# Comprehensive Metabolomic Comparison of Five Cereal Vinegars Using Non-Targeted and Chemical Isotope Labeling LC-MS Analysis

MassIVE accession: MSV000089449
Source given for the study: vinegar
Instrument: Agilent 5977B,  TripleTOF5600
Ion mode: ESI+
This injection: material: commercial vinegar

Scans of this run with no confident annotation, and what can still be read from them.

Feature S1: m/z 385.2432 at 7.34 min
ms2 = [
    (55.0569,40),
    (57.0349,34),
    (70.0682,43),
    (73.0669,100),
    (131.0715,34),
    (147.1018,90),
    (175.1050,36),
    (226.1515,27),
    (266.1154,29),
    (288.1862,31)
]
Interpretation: No formula scored well. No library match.

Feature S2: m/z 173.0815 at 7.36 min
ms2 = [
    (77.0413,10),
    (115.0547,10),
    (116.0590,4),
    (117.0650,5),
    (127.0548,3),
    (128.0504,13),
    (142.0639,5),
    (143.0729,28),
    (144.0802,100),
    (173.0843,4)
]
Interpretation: Fragments with one fitting formula: 128.0504 C9H6N+. No formula scored well. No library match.

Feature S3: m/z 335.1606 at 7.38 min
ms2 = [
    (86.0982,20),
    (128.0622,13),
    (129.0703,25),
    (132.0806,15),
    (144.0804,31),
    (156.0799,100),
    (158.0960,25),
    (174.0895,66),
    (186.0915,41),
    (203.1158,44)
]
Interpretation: Losses from the precursor: C8H13NO5 to 132.0806. Fragments with one fitting formula: 158.0960 C11H12N+, 144.0804 C10H10N+, 132.0806 C9H10N+, 129.0703 C10H9+. Formula candidates: C17H23N2O5+ 0.18. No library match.

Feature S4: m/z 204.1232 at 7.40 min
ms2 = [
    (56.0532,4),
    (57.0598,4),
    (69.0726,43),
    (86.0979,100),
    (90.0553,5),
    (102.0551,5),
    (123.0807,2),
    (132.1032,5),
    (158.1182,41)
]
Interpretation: Ion formula probably C9H18NO4+. This ion alone may not settle the call. Some main peaks are unassigned, so the spectrum may be mixed.

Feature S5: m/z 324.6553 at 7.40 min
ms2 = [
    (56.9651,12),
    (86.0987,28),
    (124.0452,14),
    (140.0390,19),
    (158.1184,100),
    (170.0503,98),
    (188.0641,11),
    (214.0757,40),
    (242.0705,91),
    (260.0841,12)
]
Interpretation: No formula scored well. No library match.

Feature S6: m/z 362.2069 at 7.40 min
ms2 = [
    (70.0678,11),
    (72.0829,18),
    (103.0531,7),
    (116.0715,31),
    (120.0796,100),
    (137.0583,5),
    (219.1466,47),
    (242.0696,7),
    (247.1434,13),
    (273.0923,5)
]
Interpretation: [M+H]+ of C19H27N3O4; a weak lead is Phe-Val-Pro, CC(C)C(NC(=O)C(N)Cc1ccccc1)C(=O)N1CCCC1C(=O)O or something close to it.
Peak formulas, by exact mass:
- m/z 247.1434 C14H19N2O2+
- m/z 120.0796 C8H10N+
- m/z 116.0715 C5H10NO2+
- m/z 103.0531 C8H7+
Possible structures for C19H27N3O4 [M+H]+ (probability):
- Phe-Val-Pro, CC(C)C(NC(=O)C(N)Cc1ccccc1)C(=O)N1CCCC1C(=O)O (62%)
- not listed (38%)

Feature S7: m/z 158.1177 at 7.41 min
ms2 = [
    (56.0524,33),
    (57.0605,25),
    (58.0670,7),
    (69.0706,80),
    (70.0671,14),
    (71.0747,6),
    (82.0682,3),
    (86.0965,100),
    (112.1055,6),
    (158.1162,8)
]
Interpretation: Likely formula C8H15NO2 ([M+H]+, ion C8H16NO2+).
Peak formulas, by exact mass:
- m/z 158.1162 C8H16NO2+ (precursor)
- m/z 86.0965 C5H12N+
- m/z 69.0706 C5H9+

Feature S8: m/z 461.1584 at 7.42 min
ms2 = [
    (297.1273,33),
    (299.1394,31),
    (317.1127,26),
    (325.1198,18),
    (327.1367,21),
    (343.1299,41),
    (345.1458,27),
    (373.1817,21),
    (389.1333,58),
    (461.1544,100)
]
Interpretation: Formula candidates: C19H29N2O9S+ 0.32. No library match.

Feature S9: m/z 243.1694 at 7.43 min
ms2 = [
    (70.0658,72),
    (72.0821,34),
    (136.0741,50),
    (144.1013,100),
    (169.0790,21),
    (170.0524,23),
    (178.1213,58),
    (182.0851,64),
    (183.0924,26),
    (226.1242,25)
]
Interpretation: Likely formula C12H22N2O3 ([M+H]+, ion C12H23N2O3+).

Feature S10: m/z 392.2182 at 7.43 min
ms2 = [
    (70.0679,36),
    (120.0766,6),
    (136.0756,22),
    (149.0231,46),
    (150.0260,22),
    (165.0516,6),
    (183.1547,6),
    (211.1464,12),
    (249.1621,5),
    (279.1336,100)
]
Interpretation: [M+H]+ of C20H29N3O5; a weak lead is Tyr-Leu-Pro, CC(C)CC(NC(=O)C(N)Cc1ccc(O)cc1)C(=O)N1CCCC1C(=O)O or something close to it.
Peak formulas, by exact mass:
- m/z 279.1336 C14H19N2O4+
- m/z 249.1621 C19H21+
- m/z 165.0516 C4H9N2O5+
- m/z 149.0231 C8H5O3+
- m/z 136.0756 C8H10NO+
- m/z 120.0766 C3H10N3O2+

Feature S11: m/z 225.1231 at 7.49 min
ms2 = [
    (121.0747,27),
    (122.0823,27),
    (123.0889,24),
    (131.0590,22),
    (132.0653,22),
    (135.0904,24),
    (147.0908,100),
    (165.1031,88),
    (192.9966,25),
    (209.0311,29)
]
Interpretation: Ion formula probably C11H17N2O3+. This ion alone may not settle the call.
Peak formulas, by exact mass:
- m/z 165.1031 C9H13N2O+
- m/z 147.0908 C9H11N2+
- m/z 132.0653 C5H10NO3+
- m/z 122.0823 C4H12NO3+

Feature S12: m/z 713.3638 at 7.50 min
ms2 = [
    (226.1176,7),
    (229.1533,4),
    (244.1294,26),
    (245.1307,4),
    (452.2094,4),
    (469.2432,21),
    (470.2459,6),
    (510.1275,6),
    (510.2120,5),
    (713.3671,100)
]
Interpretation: No formula scored well. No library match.

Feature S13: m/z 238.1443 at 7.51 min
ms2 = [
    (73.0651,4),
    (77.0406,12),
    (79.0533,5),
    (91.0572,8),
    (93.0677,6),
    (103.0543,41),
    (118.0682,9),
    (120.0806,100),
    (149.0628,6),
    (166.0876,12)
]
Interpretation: Formula candidates: C13H20NO3+ 0.60. The first would be C13H19NO3 as [M+H]+. If C13H20NO3+: peaks explained: 120.0806 C8H10N+, 103.0543 C8H7+, 79.0533 C6H7+. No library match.

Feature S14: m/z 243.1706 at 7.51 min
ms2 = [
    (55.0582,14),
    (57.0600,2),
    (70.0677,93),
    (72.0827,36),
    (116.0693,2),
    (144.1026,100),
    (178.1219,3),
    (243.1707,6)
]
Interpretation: [M+H]+ of C12H22N2O3; a weak lead is CCOC(=O)C1CCCN1C(=O)C(N)C(C)C or something close to it. Some main peaks are unassigned, so the spectrum may be mixed.

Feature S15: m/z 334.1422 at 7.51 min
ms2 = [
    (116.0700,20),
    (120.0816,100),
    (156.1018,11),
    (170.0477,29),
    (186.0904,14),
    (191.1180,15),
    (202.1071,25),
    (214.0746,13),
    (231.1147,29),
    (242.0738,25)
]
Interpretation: Fragments with one fitting formula: 120.0816 C8H10N+, 116.0700 C5H10NO2+. Formula candidates: C13H24N3O5S+ 0.08. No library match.

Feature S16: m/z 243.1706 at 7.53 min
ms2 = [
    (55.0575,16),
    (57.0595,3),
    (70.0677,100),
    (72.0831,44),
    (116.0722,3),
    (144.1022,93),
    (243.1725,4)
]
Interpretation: Ion formula probably C12H23N2O3+. A better scan would help confirm this. Some main peaks are unassigned, so the spectrum may be mixed.

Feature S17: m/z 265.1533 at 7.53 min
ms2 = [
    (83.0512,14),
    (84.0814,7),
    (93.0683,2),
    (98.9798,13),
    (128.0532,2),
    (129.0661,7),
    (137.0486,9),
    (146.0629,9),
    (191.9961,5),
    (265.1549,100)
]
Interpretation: Fragments with one fitting formula: 84.0814 C5H10N+. No formula scored well. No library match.

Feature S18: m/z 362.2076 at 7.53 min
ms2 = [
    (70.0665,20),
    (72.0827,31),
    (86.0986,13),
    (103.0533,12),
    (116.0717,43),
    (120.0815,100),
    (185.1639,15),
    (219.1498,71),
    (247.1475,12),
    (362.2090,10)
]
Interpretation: [M+H]+ of C19H27N3O4; a weak lead is Phe-Val-Pro, CC(C)C(NC(=O)C(N)Cc1ccccc1)C(=O)N1CCCC1C(=O)O or something close to it. Class: Carboxylic acids and derivatives.
Peak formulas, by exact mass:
- m/z 362.2090 C19H28N3O4+ (precursor)
- m/z 219.1498 C13H19N2O+
- m/z 185.1639 C10H21N2O+
- m/z 120.0815 C8H10N+
- m/z 116.0717 C5H10NO2+
- m/z 103.0533 C8H7+
Possible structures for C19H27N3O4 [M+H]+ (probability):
- Phe-Val-Pro, CC(C)C(NC(=O)C(N)Cc1ccccc1)C(=O)N1CCCC1C(=O)O (62%)
- not listed (38%)

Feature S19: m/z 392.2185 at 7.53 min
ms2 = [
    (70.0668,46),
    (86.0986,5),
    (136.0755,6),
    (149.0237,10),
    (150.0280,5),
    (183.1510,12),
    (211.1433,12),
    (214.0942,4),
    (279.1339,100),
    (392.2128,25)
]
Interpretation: [M+H]+ of C20H29N3O5; a weak lead is Ile-Pro-Tyr, CCC(C)C(N)C(=O)N1CCCC1C(=O)NC(Cc1ccc(O)cc1)C(=O)O or something close to it.
Peak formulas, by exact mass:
- m/z 279.1339 C14H19N2O4+
- m/z 211.1433 C11H19N2O2+
- m/z 149.0237 C8H5O3+
- m/z 136.0755 C8H10NO+
Possible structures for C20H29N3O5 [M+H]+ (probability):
- Ile-Pro-Tyr, CCC(C)C(N)C(=O)N1CCCC1C(=O)NC(Cc1ccc(O)cc1)C(=O)O (8%)
- Leu-Pro-Tyr, CC(C)CC(N)C(=O)N1CCCC1C(=O)NC(Cc1ccc(O)cc1)C(=O)O (6%)
- not listed (86%)

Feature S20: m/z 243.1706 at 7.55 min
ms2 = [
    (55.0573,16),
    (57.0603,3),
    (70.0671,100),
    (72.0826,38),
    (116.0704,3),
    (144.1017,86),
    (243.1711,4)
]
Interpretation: The ion is C12H23N2O3+. Some main peaks are unassigned, so the spectrum may be mixed.

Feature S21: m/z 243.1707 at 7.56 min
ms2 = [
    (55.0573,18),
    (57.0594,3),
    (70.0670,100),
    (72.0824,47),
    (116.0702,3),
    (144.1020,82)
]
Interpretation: The ion is C12H23N2O3+. Some main peaks are unassigned, so the spectrum may be mixed.

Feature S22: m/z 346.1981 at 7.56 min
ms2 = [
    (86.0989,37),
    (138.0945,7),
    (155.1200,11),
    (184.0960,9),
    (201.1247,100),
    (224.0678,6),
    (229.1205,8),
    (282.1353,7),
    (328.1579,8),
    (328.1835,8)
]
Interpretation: Ion formula probably C15H28N3O6+. A better scan would help confirm this.
Peak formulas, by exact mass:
- m/z 282.1353 C14H20NO5+
- m/z 201.1247 C9H17N2O3+
- m/z 184.0960 C9H14NO3+
Possible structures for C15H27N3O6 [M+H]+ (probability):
- Leu-Asp-Val, CC(C)CC(N)C(=O)NC(CC(=O)O)C(=O)NC(C(=O)O)C(C)C (13%)
- Asp-Ile-Val, CCC(C)C(NC(=O)C(N)CC(=O)O)C(=O)NC(C(=O)O)C(C)C (11%)
- Asp-Leu-Val, CC(C)CC(NC(=O)C(N)CC(=O)O)C(=O)NC(C(=O)O)C(C)C (7%)
- Ile-Asp-Val, CCC(C)C(N)C(=O)NC(CC(=O)O)C(=O)NC(C(=O)O)C(C)C (3%)
- not listed (66%)

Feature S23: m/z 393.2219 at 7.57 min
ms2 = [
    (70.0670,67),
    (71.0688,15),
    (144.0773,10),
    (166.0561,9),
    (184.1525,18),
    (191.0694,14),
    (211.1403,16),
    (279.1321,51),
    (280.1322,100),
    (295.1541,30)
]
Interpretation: [M+H]+ of C20H29N3O5; a weak lead is Ile-Pro-Tyr, CCC(C)C(N)C(=O)N1CCCC1C(=O)NC(Cc1ccc(O)cc1)C(=O)O or something close to it. What was isolated is the M+1 isotope of that ion.

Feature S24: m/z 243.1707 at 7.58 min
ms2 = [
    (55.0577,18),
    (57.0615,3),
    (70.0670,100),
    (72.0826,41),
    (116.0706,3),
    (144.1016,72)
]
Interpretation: The ion is C12H23N2O3+. Some main peaks are unassigned, so the spectrum may be mixed.

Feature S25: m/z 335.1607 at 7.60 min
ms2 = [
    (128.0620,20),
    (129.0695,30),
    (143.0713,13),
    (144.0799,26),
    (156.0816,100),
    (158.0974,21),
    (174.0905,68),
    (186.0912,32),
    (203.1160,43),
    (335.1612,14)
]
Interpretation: Fragments with one fitting formula: 158.0974 C11H12N+, 156.0816 C11H10N+, 129.0695 C10H9+. Formula candidates: C17H23N2O5+ 0.22. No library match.

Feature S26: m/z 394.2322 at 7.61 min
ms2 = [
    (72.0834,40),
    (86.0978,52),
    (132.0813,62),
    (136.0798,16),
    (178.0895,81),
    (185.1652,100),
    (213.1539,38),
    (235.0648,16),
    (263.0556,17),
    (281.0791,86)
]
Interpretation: Fragments with one fitting formula: 132.0813 C9H10N+. No formula scored well. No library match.

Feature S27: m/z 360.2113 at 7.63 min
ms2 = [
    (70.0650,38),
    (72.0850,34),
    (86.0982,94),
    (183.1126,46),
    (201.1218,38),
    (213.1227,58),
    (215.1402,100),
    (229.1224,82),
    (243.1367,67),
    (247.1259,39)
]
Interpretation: [M+H]+ of C16H29N3O6; a weak lead is Ile-Glu-Val, CCC(C)C(N)C(=O)NC(CCC(=O)O)C(=O)NC(C(=O)O)C(C)C or something close to it.
Peak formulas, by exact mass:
- m/z 243.1367 C14H17N3O+•
- m/z 229.1224 C15H17O2+
- m/z 215.1402 C10H19N2O3+
- m/z 213.1227 C10H17N2O3+
- m/z 183.1126 C9H15N2O2+
- m/z 70.0650 C4H8N+
Possible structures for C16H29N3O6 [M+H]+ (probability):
- Ile-Glu-Val, CCC(C)C(N)C(=O)NC(CCC(=O)O)C(=O)NC(C(=O)O)C(C)C (31%)
- Leu-Glu-Val, CC(C)CC(N)C(=O)NC(CCC(=O)O)C(=O)NC(C(=O)O)C(C)C (9%)
- not listed (60%)

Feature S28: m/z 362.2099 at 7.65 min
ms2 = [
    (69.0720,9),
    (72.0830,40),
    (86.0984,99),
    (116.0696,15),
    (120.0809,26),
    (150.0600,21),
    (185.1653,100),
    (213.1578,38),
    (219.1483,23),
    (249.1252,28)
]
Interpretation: The ion is C16H32N3O4S+. A better scan would help confirm this.

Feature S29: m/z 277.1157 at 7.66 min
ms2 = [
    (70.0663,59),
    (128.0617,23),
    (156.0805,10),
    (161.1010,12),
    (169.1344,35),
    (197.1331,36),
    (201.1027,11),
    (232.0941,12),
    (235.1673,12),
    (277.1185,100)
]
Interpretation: Losses from the precursor: CH3NO to 232.0941. Fragments with one fitting formula: 169.1344 C9H17N2O+, 70.0663 C4H8N+. No formula scored well. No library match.

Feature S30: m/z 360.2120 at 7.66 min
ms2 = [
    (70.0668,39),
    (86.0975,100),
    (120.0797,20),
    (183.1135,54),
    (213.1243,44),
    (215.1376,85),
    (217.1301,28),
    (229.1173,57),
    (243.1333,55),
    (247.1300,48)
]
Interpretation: [M+H]+ of C16H29N3O6; a weak lead is Ile-Glu-Val, CCC(C)C(N)C(=O)NC(CCC(=O)O)C(=O)NC(C(=O)O)C(C)C or something close to it.
Peak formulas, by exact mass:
- m/z 247.1300 C10H19N2O5+
- m/z 243.1333 C11H19N2O4+
- m/z 229.1173 C10H17N2O4+
- m/z 215.1376 C10H19N2O3+
- m/z 213.1243 C10H17N2O3+
- m/z 183.1135 C9H15N2O2+
- m/z 120.0797 C8H10N+
- m/z 86.0975 C5H12N+
Possible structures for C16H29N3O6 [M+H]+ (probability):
- Ile-Glu-Val, CCC(C)C(N)C(=O)NC(CCC(=O)O)C(=O)NC(C(=O)O)C(C)C (31%)
- Leu-Glu-Val, CC(C)CC(N)C(=O)NC(CCC(=O)O)C(=O)NC(C(=O)O)C(C)C (9%)
- not listed (60%)

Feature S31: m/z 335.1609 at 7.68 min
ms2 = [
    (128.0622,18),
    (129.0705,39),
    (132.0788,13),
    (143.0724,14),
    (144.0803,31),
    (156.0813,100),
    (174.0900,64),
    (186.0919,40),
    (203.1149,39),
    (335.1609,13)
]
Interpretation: Fragments with one fitting formula: 156.0813 C11H10N+, 144.0803 C10H10N+, 129.0705 C10H9+. No formula scored well. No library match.

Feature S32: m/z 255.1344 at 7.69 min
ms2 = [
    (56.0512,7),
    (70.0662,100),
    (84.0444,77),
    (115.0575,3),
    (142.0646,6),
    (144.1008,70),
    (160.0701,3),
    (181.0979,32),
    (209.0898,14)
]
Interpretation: [M+H]+ of C12H18N2O4; probably CCOC(=O)C1CCCN1C(=O)C1CCC(=O)N1 or a near isomer.
Peak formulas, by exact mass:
- m/z 181.0979 C9H13N2O2+
- m/z 144.1008 C7H14NO2+
- m/z 142.0646 C10H8N+
- m/z 84.0444 C4H6NO+
- m/z 70.0662 C4H8N+
Possible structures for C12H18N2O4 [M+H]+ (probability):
- CCOC(=O)C1CCCN1C(=O)C1CCC(=O)N1 (72%)
- not listed (28%)

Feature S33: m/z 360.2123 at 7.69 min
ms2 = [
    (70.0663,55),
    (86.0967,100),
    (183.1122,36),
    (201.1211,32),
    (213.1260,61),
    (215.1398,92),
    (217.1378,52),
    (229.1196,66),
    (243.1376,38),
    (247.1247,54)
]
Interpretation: [M+H]+ of C16H29N3O6; a weak lead is Ile-Glu-Val, CCC(C)C(N)C(=O)NC(CCC(=O)O)C(=O)NC(C(=O)O)C(C)C or something close to it.
Peak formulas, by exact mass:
- m/z 243.1376 C14H17N3O+•
- m/z 229.1196 C10H17N2O4+
- m/z 215.1398 C10H19N2O3+
- m/z 183.1122 C9H15N2O2+
- m/z 86.0967 C5H12N+
- m/z 70.0663 C4H8N+
Possible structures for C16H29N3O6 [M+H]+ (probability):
- Ile-Glu-Val, CCC(C)C(N)C(=O)NC(CCC(=O)O)C(=O)NC(C(=O)O)C(C)C (31%)
- Leu-Glu-Val, CC(C)CC(N)C(=O)NC(CCC(=O)O)C(=O)NC(C(=O)O)C(C)C (9%)
- not listed (60%)

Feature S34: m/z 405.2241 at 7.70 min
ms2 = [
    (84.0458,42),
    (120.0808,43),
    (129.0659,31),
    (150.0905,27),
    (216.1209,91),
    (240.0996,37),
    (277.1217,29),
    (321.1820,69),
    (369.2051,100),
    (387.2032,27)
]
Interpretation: Losses from the precursor: 2 H2O to 369.2051. Fragments with one fitting formula: 120.0808 C8H10N+. No formula scored well. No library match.
